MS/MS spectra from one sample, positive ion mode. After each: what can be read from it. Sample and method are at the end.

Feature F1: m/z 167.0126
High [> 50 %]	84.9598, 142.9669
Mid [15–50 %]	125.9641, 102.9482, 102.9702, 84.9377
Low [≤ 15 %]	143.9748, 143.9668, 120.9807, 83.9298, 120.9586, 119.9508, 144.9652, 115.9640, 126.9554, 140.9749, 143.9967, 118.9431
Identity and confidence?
Likely inorganic or metal-containing ion. tR 11.9 min.

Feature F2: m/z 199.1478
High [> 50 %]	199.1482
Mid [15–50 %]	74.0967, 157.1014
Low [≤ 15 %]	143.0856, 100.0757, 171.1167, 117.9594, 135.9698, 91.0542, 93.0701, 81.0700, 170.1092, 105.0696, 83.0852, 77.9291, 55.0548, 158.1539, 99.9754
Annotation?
Ion formula probably C15H19+. tR 4.9 min.

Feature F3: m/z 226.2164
High [> 50 %]	226.2168 [C14H28NO+ (precursor)]
Mid [15–50 %]	184.2059 [C12H26N+], 180.8880, 97.1011 [C7H13+], 220.8838, 83.0856 [C6H11+], 60.0448 [C2H6NO+], 203.9041, 69.0701 [C5H9+], 220.9071
Low [≤ 15 %]	111.1166 [C8H15+], 215.9017, 197.8909, 55.0546 [C4H7+], 157.9738, 71.0858 [C5H11+], 72.9375, 198.8973
Annotation?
C14H28NO+; most likely C14H27NO as [M+H]+. No structure assigned. tR 11.8 min.

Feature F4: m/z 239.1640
High [> 50 %]	179.1430 [C12H19O+]
Mid [15–50 %]	239.1636 [C14H23O3+ (precursor)]
Low [≤ 15 %]	193.1588 [C13H21O+], 180.1464, 123.0803 [C8H11O+], 202.1552, 81.0701, 69.0701, 109.1010
Which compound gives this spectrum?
Tentatively 3,4-Dimethyl-5-pentyl-2-furanpropanoic acid, CCCCCc1oc(CCC(=O)O)c(C)c1C or a related isomer (C14H22O3, [M+H]+). tR 6.3 min.
Ranked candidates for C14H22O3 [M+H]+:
3,4-Dimethyl-5-pentyl-2-furanpropanoic acid, CCCCCc1oc(CCC(=O)O)c(C)c1C: 0.43
other: 0.57

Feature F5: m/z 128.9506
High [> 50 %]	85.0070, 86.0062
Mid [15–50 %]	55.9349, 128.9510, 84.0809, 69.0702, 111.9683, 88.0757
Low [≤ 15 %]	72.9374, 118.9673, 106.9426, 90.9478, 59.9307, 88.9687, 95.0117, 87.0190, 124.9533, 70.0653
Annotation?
Likely inorganic or metal-containing ion. A better scan would help confirm this. tR 8.3 min.

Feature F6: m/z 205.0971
High [> 50 %]	188.0705 [C11H10NO2+], 146.0599 [C9H8NO+]
Mid [15–50 %]	130.0494
Low [≤ 15 %]	182.9139, 144.0809 [C10H10N+], 132.9459, 116.0535, 159.0941, 70.8967
Identity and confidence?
Likely Tryptophan, NC(Cc1c[nH]c2ccccc12)C(=O)O (C11H12N2O2, [M+H]+). Likely class: Indoles and derivatives. tR 1.4 min.
Ranked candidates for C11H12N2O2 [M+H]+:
Tryptophan, NC(Cc1c[nH]c2ccccc12)C(=O)O: 0.81
other: 0.19

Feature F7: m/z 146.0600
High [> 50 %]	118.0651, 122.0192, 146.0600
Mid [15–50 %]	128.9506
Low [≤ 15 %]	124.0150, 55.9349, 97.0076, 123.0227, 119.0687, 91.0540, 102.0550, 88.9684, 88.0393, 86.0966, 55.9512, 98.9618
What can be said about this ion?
Ion formula C9H8NO+; adduct and structure open. A better scan would help confirm this. tR 1.4 min.

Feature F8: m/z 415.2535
High [> 50 %]	89.0598 [C4H9O2+ (piece *CCOCCO)], 133.0858 [C6H13O3+ (piece *CCOCCOCCO)]
Mid [15–50 %]	216.1234
Low [≤ 15 %]	123.1167 [C9H15+], 229.0573
What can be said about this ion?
Likely Nonaethylene glycol, OCCOCCOCCOCCOCCOCCOCCOCCOCCO (C18H38O10, [M+H]+). tR 2.6 min.
Ranked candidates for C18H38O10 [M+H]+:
Nonaethylene glycol, OCCOCCOCCOCCOCCOCCOCCOCCOCCO: 0.77
OCCOCCOCCOCC(COCCO)COCCOCCOCCO: 0.06
COCOCOCCCOCOCCCOCOCCCOCCOCCO: 0.03
other: 0.14

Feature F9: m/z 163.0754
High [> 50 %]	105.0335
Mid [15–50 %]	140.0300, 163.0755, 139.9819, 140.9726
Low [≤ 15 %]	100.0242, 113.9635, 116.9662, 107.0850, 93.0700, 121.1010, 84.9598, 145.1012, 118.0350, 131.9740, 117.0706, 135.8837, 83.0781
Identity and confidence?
Ion formula C10H11O2+; adduct and structure open. tR 4.2 min.

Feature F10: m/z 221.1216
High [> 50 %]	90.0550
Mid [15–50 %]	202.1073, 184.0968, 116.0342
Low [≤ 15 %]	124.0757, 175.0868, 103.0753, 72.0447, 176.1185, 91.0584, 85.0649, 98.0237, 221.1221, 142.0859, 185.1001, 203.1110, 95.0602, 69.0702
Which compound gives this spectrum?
Likely pantothenic acid, CC(C)(CO)C(O)C(=O)NCCC(=O)O (C9H17NO5, [M+H]+). The selected precursor is its M+1 isotope peak. tR 0.6 min.

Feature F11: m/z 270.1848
High [> 50 %]	214.1591 [C15H20N+]
Mid [15–50 %]	57.0339 [C3H5O+], 270.1851 [C18H24NO+ (precursor)]
Low [≤ 15 %]	120.7285, 77.3692, 66.4089, 139.3025, 62.5759
Which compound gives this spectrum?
C18H24NO+; most likely C18H23NO as [M+H]+. No structure assigned. tR 6.9 min.

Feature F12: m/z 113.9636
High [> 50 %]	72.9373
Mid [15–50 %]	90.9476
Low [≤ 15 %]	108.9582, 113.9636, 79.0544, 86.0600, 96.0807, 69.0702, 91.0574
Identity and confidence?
Probably not a sample metabolite as such: iron adduct ion, FeC2H4NO+. tR 1.0 min.

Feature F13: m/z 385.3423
High [> 50 %]	84.0809 [C5H10N+], 129.1024 [C6H13N2O+], 130.0864 [C6H12NO2+]
Mid [15–50 %]	385.3434 [C22H45N2O3+ (precursor)]
Low [≤ 15 %]	147.1128 [C6H15N2O2+], 316.2357, 157.9129, 70.9645
Which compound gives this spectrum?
Likely Lys-C16:0, CCCCCCCCCCCCCCCC(=O)NC(CCCCN)C(=O)O or a close isomer (C22H44N2O3, [M+H]+). tR 6.0 min.
Ranked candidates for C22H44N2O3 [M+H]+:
Lys-C16:0, CCCCCCCCCCCCCCCC(=O)NC(CCCCN)C(=O)O: 0.76
2-amino-6-(hexadecanoylamino)hexanoic acid, CCCCCCCCCCCCCCCC(=O)NCCCCC(N)C(=O)O: 0.04
other: 0.20

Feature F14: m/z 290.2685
High [> 50 %]	290.2685 [C16H36NO3+ (precursor)]
Mid [15–50 %]	242.2475 [C15H32NO+]
Low [≤ 15 %]	88.0753 [C4H10NO+], 74.0603 [C3H8NO+], 57.0703 [C4H9+], 122.0809 [C4H12NO3+], 58.0656 [C3H8N+], 56.0500 [C3H6N+], 171.8709, 149.9084, 72.0893
Annotation?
C16H36NO3+; most likely C16H35NO3 as [M+H]+. No structure assigned. tR 5.1 min.
Ranked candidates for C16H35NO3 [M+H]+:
N,N-bis(2-hydroxyethyl)dodecan-1-amine oxide, CCCCCCCCCCCC[N+]([O-])(CCO)CCO: 0.49
other: 0.51

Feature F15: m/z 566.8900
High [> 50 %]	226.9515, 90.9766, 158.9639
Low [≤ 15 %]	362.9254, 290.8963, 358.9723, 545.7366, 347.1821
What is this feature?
Likely inorganic or metal-containing ion. tR 11.8 min.

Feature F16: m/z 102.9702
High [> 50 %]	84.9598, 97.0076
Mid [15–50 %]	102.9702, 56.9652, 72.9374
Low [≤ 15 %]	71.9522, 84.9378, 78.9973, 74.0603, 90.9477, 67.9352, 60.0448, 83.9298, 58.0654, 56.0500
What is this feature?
Likely inorganic or metal-containing ion. tR 12.4 min.

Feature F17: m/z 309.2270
High [> 50 %]	59.0496 [C3H7O+]
Low [≤ 15 %]	117.0909 [C6H13O2+], 147.9219, 128.9218, 55.9292
Best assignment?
[M+H]+ of C15H32O6; best candidate, uncertain: PPG (5), CC(O)COC(C)COC(C)COC(C)COC(C)CO. Likely class: Organooxygen compounds. tR 3.4 min.
Ranked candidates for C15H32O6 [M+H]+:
PPG (5), CC(O)COC(C)COC(C)COC(C)COC(C)CO: 0.65
CC(O)COC(C)COCC(C)OCC(C)OCC(C)O: 0.17
CC(O)COCC(C)OC(C)COCC(C)OC(C)CO: 0.04
other: 0.14

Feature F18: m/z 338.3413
High [> 50 %]	338.3414 [C22H44NO+ (precursor)], 83.0857 [C6H11+], 69.0702 [C5H9+], 97.1012 [C7H13+]
Mid [15–50 %]	57.0704 [C4H9+], 95.0855 [C7H11+], 71.0858 [C5H11+], 321.3156 [C22H41O+], 81.0701 [C6H9+], 135.1168 [C10H15+], 303.3033, 111.1168 [C8H15+], 114.0915 [C6H12NO+], 55.0547 [C4H7+], 121.1012 [C9H13+], 149.1328 [C11H17+], 109.1011 [C8H13+], 107.0858 [C8H11+]
Identity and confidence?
C22H44NO+; most likely C22H43NO as [M+H]+. No structure assigned. tR 9.1 min.

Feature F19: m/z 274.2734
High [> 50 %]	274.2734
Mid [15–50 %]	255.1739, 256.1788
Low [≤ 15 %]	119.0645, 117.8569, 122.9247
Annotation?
Ion formula probably C16H36NO2+. tR 6.7 min.

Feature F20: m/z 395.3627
High [> 50 %]	395.3624 [C24H47N2O2+ (precursor)]
Low [≤ 15 %]	95.0855 [C7H11+], 86.0966 [C5H12N+], 335.1674, 336.1688, 83.0854 [C6H11+], 97.1013 [C7H13+], 336.3274 [C22H42NO+], 353.3541, 81.0699 [C6H9+], 111.1167 [C8H15+], 183.8767, 333.2695, 109.1012 [C8H13+], 69.0702 [C5H9+], 71.9559, 59.9239
What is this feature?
Ion formula probably C24H47N2O2+. tR 7.9 min.

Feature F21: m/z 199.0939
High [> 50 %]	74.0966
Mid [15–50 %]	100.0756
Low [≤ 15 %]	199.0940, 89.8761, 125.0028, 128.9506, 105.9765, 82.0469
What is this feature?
Unassigned. tR 2.3 min.

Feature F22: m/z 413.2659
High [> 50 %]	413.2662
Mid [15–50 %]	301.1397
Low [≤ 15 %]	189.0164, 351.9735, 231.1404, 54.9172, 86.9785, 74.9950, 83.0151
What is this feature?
Tentatively Dioctyl Phthalate, CCCCCCCCOC(=O)c1ccccc1C(=O)OCCCCCCCC or a related isomer (C24H38O4, [M+Na]+). tR 9.1 min.

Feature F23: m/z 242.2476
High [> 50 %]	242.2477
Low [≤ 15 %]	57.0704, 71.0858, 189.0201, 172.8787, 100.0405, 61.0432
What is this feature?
Ion formula C15H32NO+; adduct and structure open. tR 7.5 min.

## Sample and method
Source: Rattus norvegicus
Instrument: Q Exactive
Preparation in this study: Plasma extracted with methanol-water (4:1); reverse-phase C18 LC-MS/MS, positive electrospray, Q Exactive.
Strain: Sprague-Dawley
Treatment: control diet
Method: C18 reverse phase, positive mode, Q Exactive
Latitude and longitude as deposited: 40.10 N, 102.50 W
Material: blood plasma
Time: day 60
Light cycle: normal light-dark
Extract: methanol-water (4:1)
Dataset: ONR Primary - Rat - plasma
Keywords: GNPS, ONR, sleep, metabolomics
Repository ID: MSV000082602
